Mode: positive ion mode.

MsmsSpectrum(title=1, parentMz=550.1220, mz_values=[112.0513,152.0577,97.0306,302.1888,323.0999,86.0637,174.1289,352.1570,163.0412,213.0188,95.0339,98.0302,139.0500,212.0878], intensity_values=[100.0,29.5,11.9,8.3,8.3,7.9,7.7,7.7,7.5,7.3,6.9,6.9,6.9,6.9], ann=["","","","C17H24N3O2+","","","C12H16N+","","","","","","C6H7N2O2+","C5H14N3O6+"])
Result: Ion formula probably C18H25N5O13P+. Confidence 0.58. Retention 819 s.
Structure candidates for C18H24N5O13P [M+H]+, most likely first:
Nc1ccn(C2OC(CO)C(OP(=O)(O)OCC3OC(n4ccc(=O)[nH]c4=O)C(O)C3O)C2O)c(=O)n1 (20%)
Nc1ccn(C2OC(COP(=O)(O)OC3C(CO)OC(n4ccc(=O)[nH]c4=O)C3O)C(O)C2O)c(=O)n1 (16%)
Nc1ccn(C2OC(COP(=O)(O)OC3C(O)C(CO)OC3n3ccc(=O)[nH]c3=O)C(O)C2O)c(=O)n1 (6%)
Nc1ccn(C2OC(CO)C(C(OP(=O)(O)O)C3OC(n4ccc(=O)[nH]c4=O)C(O)C3O)C2O)c(=O)n1 (4%)
Nc1ccn(C2OC(CO)C(OP(=O)(O)C(O)C3OC(n4ccc(=O)[nH]c4=O)C(O)C3O)C2O)c(=O)n1 (4%)
not listed (50%)

MsmsSpectrum(title=2, parentMz=590.1278, mz_values=[152.0575,97.0281,153.0585,135.0305,120.0774,211.0604,227.0672,459.7187,404.0767,260.1006,347.1238,189.1212,228.0653,305.0729], intensity_values=[100.0,13.5,11.1,11.0,9.4,9.4,6.8,5.6,5.2,4.9,4.9,4.8,4.8,4.8], ann=["","C5H5O2+","","","C3H10N3O2+","","","","","","","","",""])
Result: C19H25N7O13P+; most likely C19H24N7O13P as [M+H]+. No structure assigned. Confidence 0.75. Retention 833 s.
Structure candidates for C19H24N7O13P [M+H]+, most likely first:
Nc1nc2c(ncn2C2OC(CO)C(OP(=O)(O)OCC3OC(n4ccc(=O)[nH]c4=O)C(O)C3O)C2O)c(=O)[nH]1 (15%)
N=c1nc(O)c2ncn(C3OC(COP(=O)(O)OC4C(O)C(CO)OC4n4ccc(O)nc4=O)C(O)C3O)c2[nH]1 (10%)
Nc1nc2c(ncn2C2OC(COP(=O)(O)OCC3OC(n4ccc(=O)[nH]c4=O)C(O)C3O)C(O)C2O)c(=O)[nH]1 (9%)
Nc1nc2c(ncn2C2OC(COP(=O)(O)OC3C(CO)OC(n4ccc(=O)[nH]c4=O)C3O)C(O)C2O)c(=O)[nH]1 (8%)
Nc1nc2c(ncn2C2OC(CO)C(O)C2OP(=O)(O)OC2C(O)C(CO)OC2n2ccc(=O)[nH]c2=O)c(=O)[nH]1 (5%)
not listed (53%)

MsmsSpectrum(title=3, parentMz=281.1509, mz_values=[136.0755,119.0508,137.0826,91.0566,92.0593,120.0806,149.0257,149.0580,158.0652,145.1013,129.1078,121.0661,125.9931,139.0829], intensity_values=[100.0,30.7,28.5,19.7,19.7,19.7,19.4,14.7,12.5,11.4,11.1,10.8,10.8,10.5], ann=["C8H10NO+ (C6H11NO3 lost)","C8H7O+ (C6H14N2O3 lost)","","","","C8H10N+ (C6H11NO4 lost)","","","","C11H13+ (C3H8N2O4 lost)","","C8H9O+ (C6H12N2O3 lost)","",""])
Result: C14H21N2O4+; most likely C14H20N2O4 as [M+H]+. No structure assigned. Confidence 0.84. Retention 842 s.
Structure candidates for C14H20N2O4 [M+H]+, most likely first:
CC(C)(N)CC(=O)NC(Cc1ccc(O)cc1)C(=O)O (9%)
CC(C)(CN)C(=O)NC(Cc1ccc(O)cc1)C(=O)O (4%)
not listed (87%)

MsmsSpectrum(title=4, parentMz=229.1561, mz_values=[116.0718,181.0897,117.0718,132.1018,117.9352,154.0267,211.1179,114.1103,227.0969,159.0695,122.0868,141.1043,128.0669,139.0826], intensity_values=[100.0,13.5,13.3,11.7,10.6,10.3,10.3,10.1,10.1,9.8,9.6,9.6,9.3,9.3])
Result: No annotation. Retention 865 s.

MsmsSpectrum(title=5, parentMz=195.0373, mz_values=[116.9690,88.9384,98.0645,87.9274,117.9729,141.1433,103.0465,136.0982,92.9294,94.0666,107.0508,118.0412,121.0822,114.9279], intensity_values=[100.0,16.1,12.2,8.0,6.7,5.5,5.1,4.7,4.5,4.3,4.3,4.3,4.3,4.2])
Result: Reads as inorganic or metal-containing ion. This scan alone may not settle the call. Confidence 0.78. Retention 888 s.

MsmsSpectrum(title=6, parentMz=267.1350, mz_values=[120.0812,103.0564,121.0824,158.0627,130.0713,102.0935,98.9878,91.0561,110.0709,128.0723,196.0061,93.0603,158.0951,159.0873], intensity_values=[100.0,21.3,16.9,8.9,8.2,7.8,7.4,7.2,7.2,7.2,7.2,7.0,7.0,7.0], ann=["C8H10N+ (C5H9NO4 lost)","","","","","","","","","C6H10NO2+ (C7H9NO2 lost)","","","C11H12N+ (C2H7NO4 lost)",""])
Result: Ion formula probably C13H19N2O4+. Confidence 0.59. Retention 893 s.

MsmsSpectrum(title=7, parentMz=263.1408, mz_values=[120.0822,121.0845,116.0718,103.0534,146.0589,164.1123,171.1228,170.1224,92.0593,200.0824,183.1474,129.0234,169.0808,117.0749], intensity_values=[100.0,19.5,19.1,11.2,10.6,10.2,8.3,7.7,7.5,7.1,6.8,6.6,6.6,6.4], ann=["C8H10N+ (C6H9NO3 lost)","","C5H10NO2+ (C9H9NO lost)","C8H7+ (C6H12N2O3 lost)","C9H8NO+ (C5H11NO2 lost)","","","","","","","","",""])
Result: C14H19N2O3+; most likely C14H18N2O3 as [M+H]+. No structure assigned. Confidence 0.84. Retention 919 s.

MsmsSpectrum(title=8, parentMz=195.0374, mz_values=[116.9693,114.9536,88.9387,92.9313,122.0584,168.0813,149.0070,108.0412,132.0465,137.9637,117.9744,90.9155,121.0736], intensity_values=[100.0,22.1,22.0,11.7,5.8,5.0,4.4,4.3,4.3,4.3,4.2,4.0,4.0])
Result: Reads as inorganic or metal-containing ion. Confidence 0.80. Retention 940 s.

MsmsSpectrum(title=9, parentMz=265.1557, mz_values=[120.0821,121.0872,103.0566,116.0697,218.0892,223.9929,221.1199,131.0014,146.0902,203.0736,196.1119,148.0734,222.1655,238.0521], intensity_values=[100.0,25.2,14.6,11.1,8.9,8.7,8.3,8.0,8.0,8.0,7.8,7.6,7.6,7.6], ann=["C8H10N+ (C6H11NO3 lost)","","","C5H10NO2+ (C9H11NO lost)","","","","","","","","","",""])
Result: Ion formula probably C14H21N2O3+. Class: Carboxylic acids and derivatives. Confidence 0.62. Retention 949 s.
Structure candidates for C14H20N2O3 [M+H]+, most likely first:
2-(butylcarbamoylamino)-3-phenylpropanoic acid, CCCCNC(=O)NC(Cc1ccccc1)C(=O)O (14%)
Phenamide, CC(C)(N)CC(=O)NC(Cc1ccccc1)C(=O)O (4%)
not listed (82%)

MsmsSpectrum(title=10, parentMz=404.1346, mz_values=[136.0625,137.0657,98.9861,213.0192,97.0277,115.0402,149.0471], intensity_values=[100.0,11.0,10.7,7.5,6.3,5.5,4.4], ann=["","","","","C5H5O2+","C5H7O3+",""])
Result: [M+H]+ of C14H22N5O7P; a weak lead is B-Factor, CCCCOP(=O)(O)OC1C(CO)OC(n2cnc3c(N)ncnc32)C1O or something close to it. Confidence 0.51. Retention 967 s.
Structure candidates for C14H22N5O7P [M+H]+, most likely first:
B-Factor, CCCCOP(=O)(O)OC1C(CO)OC(n2cnc3c(N)ncnc32)C1O (25%)
not listed (75%)

MsmsSpectrum(title=11, parentMz=265.1001, mz_values=[206.0839,265.0999,247.0882,207.0914,219.0898,220.0944,167.0603,235.0864,248.0878,185.0723,205.0772,168.0672,209.1022,191.0712], intensity_values=[100.0,49.1,42.8,37.5,28.4,22.1,20.5,18.6,18.3,17.5,15.7,14.4,11.8,9.8], ann=["","precursor","C16H11N2O+ (H2O lost)","C14H11N2+ (C2H2O2 lost)","C15H11N2+ (CH2O2 lost)","","C11H7N2+ (C5H6O2 lost)","C15H11N2O+ (CH2O lost)","","C11H9N2O+ (C5H4O lost)","C14H9N2+ (C2H4O2 lost)","","",""])
Result: [M+H]+ of C16H12N2O2; best candidate, uncertain: Perlolyrine, OCc1ccc(-c2nccc3c2[nH]c2ccccc23)o1. Confidence 0.68. Retention 1080 s.
Structure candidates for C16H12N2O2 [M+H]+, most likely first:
Perlolyrine, OCc1ccc(-c2nccc3c2[nH]c2ccccc23)o1 (68%)
not listed (32%)

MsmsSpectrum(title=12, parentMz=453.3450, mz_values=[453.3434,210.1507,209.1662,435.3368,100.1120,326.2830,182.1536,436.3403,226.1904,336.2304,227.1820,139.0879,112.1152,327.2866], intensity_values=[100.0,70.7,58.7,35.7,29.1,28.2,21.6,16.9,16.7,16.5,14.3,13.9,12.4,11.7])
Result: Formula candidates: C24H45N4O4+, score 0.27. Retention 1091 s.

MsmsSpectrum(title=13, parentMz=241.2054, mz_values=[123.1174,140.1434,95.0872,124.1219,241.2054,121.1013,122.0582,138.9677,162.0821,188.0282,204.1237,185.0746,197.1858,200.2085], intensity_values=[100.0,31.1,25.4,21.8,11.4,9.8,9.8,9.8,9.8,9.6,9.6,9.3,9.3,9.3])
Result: Unassigned. Retention 1095 s.

MsmsSpectrum(title=14, parentMz=211.1454, mz_values=[154.0746,138.1299,98.0602,120.0827,153.0656,155.1535,114.0954,155.0749,183.1483,126.0452,126.0803,125.0687,96.0819,112.0303], intensity_values=[100.0,58.6,56.5,20.4,19.9,18.8,18.1,18.1,16.7,15.2,14.3,12.9,12.4,12.4], ann=["","","C5H8NO+ (C6H11NO lost)","","C7H9N2O2+ (C4H10 lost)","C9H19N2+ (C2O2 lost)","","","C10H19N2O+ (CO lost)","","","","C6H10N+ (C5H9NO2 lost)",""])
Result: [M+H]+ of C11H18N2O2; a weak lead is Cyclo(proline-leucine), CC(C)CC1NC(=O)C2CCCN2C1=O or something close to it. Confidence 0.58. Retention 1102 s.
Structure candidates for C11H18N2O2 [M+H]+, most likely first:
Cyclo(proline-leucine), CC(C)CC1NC(=O)C2CCCN2C1=O (58%)
CCCCC1NC(=O)C2CCCN2C1=O (3%)
not listed (39%)

MsmsSpectrum(title=15, parentMz=277.1196, mz_values=[120.0812,103.0543,99.9857,149.0234,93.0723,166.0881,121.0872,132.0371,107.0535,167.9186,131.0489,170.9536,105.0615,89.0399], intensity_values=[100.0,18.4,13.2,12.1,9.6,7.0,6.6,6.6,6.4,6.4,5.9,5.9,5.7,5.5], ann=["C8H10N+ (C6H7NO4 lost)","C8H7+ (C6H10N2O4 lost)","","C8H5O3+ (C6H12N2O lost)","","","","","","","C9H7O+ (C5H10N2O3 lost)","","","C7H5+ (C7H12N2O4 lost)"])
Result: C14H17N2O4+; most likely C14H16N2O4 as [M+H]+. No structure assigned. Confidence 0.87. Retention 1124 s.

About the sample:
Species: Pseudomonas aeruginosa
Instrument: maXis
Preparation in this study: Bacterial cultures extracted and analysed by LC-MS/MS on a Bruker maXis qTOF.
Study design: Pseudomonas aeruginosa PAO1 and a phzF2 transposon mutant were profiled by LC-MS/MS to see how the insertion changes specialized metabolite production. Mutant cultures were also supplemented with individual compounds (e.g. phenazines, quorum sensing signals) to test rescue, and the design relates to interkingdom interactions.
Sample metadata: strain: PAO1 phzF2 transposon mutant; genotype: phzF2 transposon insertion mutant
Dataset: Paeruginosa PAO1 - PhzF2 metabolomics
MassIVE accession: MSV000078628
